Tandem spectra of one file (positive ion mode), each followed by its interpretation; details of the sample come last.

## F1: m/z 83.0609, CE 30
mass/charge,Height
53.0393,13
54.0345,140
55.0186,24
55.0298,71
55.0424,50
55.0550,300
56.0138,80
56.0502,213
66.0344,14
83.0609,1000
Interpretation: Ion formula probably C4H7N2+. (p = 0.80) The spectrum may be mixed. RT 24.9 min.
Annotated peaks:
- 83.0609: C4H7N2+ precursor
- 66.0344: C4H4N+ (loss of NH3)
- 56.0502: C3H6N+ (loss of HCN)
- 55.0298: C2H3N2+ (loss of C2H4)
- 54.0345: C3H4N+ (loss of CH3N)
Possible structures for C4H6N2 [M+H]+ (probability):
- 31% Fomepizole, Cc1cn[nH]c1
- 7% propanimidoyl cyanide, CCC(=N)C#N
- 6% 4-methylimidazole, Cc1cnc[nH]1
- 5% 2-Methylimidazole, Cc1ncc[nH]1
- 51% something else

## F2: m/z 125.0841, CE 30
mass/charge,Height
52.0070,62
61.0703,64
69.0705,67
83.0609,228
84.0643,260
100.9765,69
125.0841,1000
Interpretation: Fragments with one fitting formula: 83.0609 C4H7N2+, 69.0705 C5H9+. The spectrum may be mixed. RT 25.0 min.

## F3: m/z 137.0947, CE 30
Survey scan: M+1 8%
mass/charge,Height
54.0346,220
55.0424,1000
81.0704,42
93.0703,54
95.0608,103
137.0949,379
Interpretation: Fragments with one fitting formula: 95.0608 C5H7N2+, 93.0703 C7H9+. RT 25.0 min.

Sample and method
Sample origin: Mus musculus
MS platform: Thermo Q Exactive HF-X Orbitrap
Method: HILIC positive mode
Extract: acetonitrile/methanol/water 4/4/2
Treatment: fasting 18 h
Genotype: hepatic Pptc7 knockout
Material: Liver
Dataset: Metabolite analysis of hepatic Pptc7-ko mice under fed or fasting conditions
